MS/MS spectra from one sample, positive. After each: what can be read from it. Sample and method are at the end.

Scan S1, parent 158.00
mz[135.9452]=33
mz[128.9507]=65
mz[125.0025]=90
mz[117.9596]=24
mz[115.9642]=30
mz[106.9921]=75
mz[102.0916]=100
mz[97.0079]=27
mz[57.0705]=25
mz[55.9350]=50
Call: Reads as inorganic or metal-containing ion. This scan alone may not settle the call. Confidence 0.78. It comes off at 235 s.

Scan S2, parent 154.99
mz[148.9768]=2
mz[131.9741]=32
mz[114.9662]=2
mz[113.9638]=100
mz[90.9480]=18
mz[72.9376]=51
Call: Reads as inorganic or metal-containing ion. Confidence 0.80. It comes off at 235 s.

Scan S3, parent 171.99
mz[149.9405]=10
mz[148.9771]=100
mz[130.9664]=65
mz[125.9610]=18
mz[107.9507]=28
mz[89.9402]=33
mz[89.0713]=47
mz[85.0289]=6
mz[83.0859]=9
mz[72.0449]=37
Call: Reads as inorganic or metal-containing ion. Confidence 0.80. It comes off at 236 s.

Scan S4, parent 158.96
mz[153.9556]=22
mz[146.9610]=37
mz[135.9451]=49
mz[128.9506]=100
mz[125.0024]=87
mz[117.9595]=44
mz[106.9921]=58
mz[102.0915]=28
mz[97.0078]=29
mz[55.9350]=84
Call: Reads as inorganic or metal-containing ion. Confidence 0.80. It comes off at 237 s.

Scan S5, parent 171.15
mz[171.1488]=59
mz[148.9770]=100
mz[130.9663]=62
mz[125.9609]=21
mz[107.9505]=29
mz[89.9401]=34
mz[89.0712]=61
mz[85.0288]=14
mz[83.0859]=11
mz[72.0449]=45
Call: Fragments with one fitting formula: 89.0712 C3H9N2O+, 83.0859 C6H11+, 72.0449 C3H6NO+. It comes off at 237 s.

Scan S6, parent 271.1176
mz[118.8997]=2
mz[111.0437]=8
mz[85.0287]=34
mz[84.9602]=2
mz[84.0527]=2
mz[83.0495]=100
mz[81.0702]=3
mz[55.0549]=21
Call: Fragments with one fitting formula: 111.0437 C6H7O2+, 85.0287 C4H5O2+, 83.0495 C5H7O+. It comes off at 238 s.

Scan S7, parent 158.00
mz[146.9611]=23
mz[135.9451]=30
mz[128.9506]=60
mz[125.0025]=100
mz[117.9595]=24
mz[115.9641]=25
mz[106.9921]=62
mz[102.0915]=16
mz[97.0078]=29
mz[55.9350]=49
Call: Reads as inorganic or metal-containing ion. Confidence 0.80. It comes off at 238 s.

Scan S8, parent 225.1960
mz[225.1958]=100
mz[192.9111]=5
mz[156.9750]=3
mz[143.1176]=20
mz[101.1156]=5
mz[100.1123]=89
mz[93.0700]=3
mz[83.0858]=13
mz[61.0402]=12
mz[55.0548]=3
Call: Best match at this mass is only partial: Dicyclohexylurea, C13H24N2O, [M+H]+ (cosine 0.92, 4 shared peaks). Fragments with one fitting formula: 143.1176 C7H15N2O+, 100.1123 C6H14N+, 83.0858 C6H11+. It comes off at 239 s.

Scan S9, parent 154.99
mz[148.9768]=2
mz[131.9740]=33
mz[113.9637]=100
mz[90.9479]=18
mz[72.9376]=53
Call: Reads as inorganic or metal-containing ion. Confidence 0.80. It comes off at 239 s.

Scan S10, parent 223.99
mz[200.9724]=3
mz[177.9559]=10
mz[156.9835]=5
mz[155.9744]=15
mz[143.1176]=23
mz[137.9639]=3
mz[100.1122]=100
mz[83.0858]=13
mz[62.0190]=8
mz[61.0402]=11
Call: Reads as inorganic or metal-containing ion. This scan alone may not settle the call. Confidence 0.78. It comes off at 239 s.

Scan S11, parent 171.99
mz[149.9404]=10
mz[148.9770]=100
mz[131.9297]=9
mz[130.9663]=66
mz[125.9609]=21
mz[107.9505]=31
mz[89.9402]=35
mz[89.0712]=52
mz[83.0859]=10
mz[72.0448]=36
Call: Reads as inorganic or metal-containing ion. Confidence 0.80. It comes off at 239 s.

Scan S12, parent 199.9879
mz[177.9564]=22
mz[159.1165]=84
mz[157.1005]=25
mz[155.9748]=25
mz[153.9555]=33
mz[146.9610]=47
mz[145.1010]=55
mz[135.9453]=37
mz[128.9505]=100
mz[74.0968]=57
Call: Likely iron adduct ion: FeC5H8N2O3+. Confidence 0.96. It comes off at 239 s.

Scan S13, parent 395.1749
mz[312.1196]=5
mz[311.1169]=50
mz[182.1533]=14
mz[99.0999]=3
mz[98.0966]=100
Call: Fragments with one fitting formula: 98.0966 C6H12N+. It comes off at 240 s.

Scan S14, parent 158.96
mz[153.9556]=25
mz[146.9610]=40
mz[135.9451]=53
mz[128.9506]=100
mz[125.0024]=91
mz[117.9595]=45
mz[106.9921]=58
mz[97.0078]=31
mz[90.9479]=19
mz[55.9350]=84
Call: Reads as inorganic or metal-containing ion. Confidence 0.80. It comes off at 241 s.

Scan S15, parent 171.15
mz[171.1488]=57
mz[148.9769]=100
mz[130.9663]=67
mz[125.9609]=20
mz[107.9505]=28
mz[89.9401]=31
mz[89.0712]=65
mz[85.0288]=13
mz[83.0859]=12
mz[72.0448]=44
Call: Fragments with one fitting formula: 89.0712 C3H9N2O+, 83.0859 C6H11+, 72.0448 C3H6NO+. It comes off at 241 s.

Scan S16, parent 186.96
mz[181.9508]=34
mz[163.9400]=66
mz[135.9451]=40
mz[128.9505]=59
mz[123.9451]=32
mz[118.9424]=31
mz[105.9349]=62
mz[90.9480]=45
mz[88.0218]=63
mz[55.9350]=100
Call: Reads as inorganic or metal-containing ion. Confidence 0.80. It comes off at 242 s.

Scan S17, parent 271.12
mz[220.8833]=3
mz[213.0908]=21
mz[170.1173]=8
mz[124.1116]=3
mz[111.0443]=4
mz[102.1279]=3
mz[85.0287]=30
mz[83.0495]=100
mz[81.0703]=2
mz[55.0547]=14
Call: Fragments with one fitting formula: 170.1173 C9H16NO2+, 85.0287 C4H5O2+, 83.0495 C5H7O+, 55.0547 C4H7+. It comes off at 242 s.

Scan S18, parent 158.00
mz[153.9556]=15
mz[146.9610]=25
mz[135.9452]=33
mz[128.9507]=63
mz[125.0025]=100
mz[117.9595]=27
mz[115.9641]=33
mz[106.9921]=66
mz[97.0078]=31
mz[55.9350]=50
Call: Reads as inorganic or metal-containing ion. Confidence 0.80. It comes off at 242 s.

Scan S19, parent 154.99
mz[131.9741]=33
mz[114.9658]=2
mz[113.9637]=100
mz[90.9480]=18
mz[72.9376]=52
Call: Reads as inorganic or metal-containing ion. Confidence 0.80. It comes off at 243 s.

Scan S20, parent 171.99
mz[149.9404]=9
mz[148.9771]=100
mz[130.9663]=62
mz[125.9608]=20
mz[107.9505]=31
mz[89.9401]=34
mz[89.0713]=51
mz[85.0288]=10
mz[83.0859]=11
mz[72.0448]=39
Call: Reads as inorganic or metal-containing ion. Confidence 0.80. It comes off at 243 s.

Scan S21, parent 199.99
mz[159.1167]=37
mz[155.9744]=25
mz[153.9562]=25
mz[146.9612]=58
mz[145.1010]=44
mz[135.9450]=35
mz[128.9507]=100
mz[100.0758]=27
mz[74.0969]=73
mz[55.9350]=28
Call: Likely iron adduct ion: FeC4H13O3Cl+. Confidence 0.94. It comes off at 243 s.

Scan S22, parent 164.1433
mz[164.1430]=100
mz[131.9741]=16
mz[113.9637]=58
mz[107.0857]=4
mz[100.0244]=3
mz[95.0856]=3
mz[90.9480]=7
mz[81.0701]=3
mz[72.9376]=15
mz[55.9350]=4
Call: Reads as inorganic or metal-containing ion. This scan alone may not settle the call. Confidence 0.78. It comes off at 243 s.

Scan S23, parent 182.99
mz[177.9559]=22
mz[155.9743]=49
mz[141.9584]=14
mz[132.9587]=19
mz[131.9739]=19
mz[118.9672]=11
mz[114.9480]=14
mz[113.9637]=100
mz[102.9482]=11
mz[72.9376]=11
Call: Reads as inorganic or metal-containing ion. Confidence 0.80. It comes off at 244 s.

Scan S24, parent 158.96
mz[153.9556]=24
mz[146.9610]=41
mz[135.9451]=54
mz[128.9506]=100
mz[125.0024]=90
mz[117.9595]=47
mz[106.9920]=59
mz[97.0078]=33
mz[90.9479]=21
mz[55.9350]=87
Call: Reads as inorganic or metal-containing ion. Confidence 0.80. It comes off at 244 s.

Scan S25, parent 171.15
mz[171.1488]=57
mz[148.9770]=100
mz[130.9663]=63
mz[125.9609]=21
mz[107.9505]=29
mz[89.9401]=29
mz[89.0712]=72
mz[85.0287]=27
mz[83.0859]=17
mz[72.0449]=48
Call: Fragments with one fitting formula: 89.0712 C3H9N2O+, 83.0859 C6H11+, 72.0449 C3H6NO+. It comes off at 244 s.

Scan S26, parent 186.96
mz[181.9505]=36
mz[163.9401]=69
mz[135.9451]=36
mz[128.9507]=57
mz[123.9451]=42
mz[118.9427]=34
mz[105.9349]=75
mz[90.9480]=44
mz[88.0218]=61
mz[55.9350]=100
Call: Reads as inorganic or metal-containing ion. Confidence 0.80. It comes off at 245 s.

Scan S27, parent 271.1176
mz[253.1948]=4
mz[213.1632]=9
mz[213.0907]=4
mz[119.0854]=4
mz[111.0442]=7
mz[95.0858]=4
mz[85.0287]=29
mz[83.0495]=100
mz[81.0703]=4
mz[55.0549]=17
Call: Fragments with one fitting formula: 111.0442 C6H7O2+, 85.0287 C4H5O2+, 83.0495 C5H7O+. It comes off at 245 s.

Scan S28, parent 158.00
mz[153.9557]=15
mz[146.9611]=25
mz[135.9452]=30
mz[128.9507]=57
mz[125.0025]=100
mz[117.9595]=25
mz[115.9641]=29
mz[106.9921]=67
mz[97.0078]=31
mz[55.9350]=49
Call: Reads as inorganic or metal-containing ion. Confidence 0.80. It comes off at 246 s.

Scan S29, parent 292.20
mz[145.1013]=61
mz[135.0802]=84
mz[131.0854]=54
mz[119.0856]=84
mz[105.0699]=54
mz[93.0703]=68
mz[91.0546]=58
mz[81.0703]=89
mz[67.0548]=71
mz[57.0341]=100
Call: Fragments with one fitting formula: 135.0802 C9H11O+, 131.0854 C10H11+, 119.0856 C9H11+, 93.0703 C7H9+, 91.0546 C7H7+, 81.0703 C6H9+. Commonly read as 91.0546 (benzyl or tropylium), though other structures fit. It comes off at 246 s.

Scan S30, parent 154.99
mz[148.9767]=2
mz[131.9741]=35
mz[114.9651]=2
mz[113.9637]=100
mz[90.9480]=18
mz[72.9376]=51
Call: Reads as inorganic or metal-containing ion. Confidence 0.80. It comes off at 246 s.

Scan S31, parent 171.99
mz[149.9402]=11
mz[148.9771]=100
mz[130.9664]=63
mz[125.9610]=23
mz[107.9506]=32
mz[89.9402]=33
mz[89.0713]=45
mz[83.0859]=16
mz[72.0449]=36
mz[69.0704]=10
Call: Reads as inorganic or metal-containing ion. Confidence 0.80. It comes off at 247 s.

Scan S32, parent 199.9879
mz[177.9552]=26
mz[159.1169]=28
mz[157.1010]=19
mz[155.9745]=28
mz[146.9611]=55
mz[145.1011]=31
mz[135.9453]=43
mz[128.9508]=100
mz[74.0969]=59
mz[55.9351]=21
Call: Likely iron adduct ion: FeC5H8N2O3+. Confidence 0.96. It comes off at 247 s.

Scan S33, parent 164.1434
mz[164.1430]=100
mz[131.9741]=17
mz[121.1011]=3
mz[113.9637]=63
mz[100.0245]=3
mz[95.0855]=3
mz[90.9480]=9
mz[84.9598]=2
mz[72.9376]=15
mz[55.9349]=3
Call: Reads as inorganic or metal-containing ion. This scan alone may not settle the call. Confidence 0.78. It comes off at 247 s.

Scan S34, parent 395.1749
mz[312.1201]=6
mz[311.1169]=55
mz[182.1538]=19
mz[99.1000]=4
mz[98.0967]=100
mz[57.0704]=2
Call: Fragments with one fitting formula: 98.0967 C6H12N+. It comes off at 247 s.

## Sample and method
Species: Euphorbiaceae
Instrument: Q-Exactive Plus
Preparation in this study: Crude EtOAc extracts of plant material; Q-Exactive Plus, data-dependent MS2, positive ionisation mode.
Extract: ethyl acetate
Setting: New Caledonia
Material: plant crude extract
Method: Q-Exactive Plus, ddMS2, positive mode
Title: New Caledonian Euphorbiaceae part1
Repository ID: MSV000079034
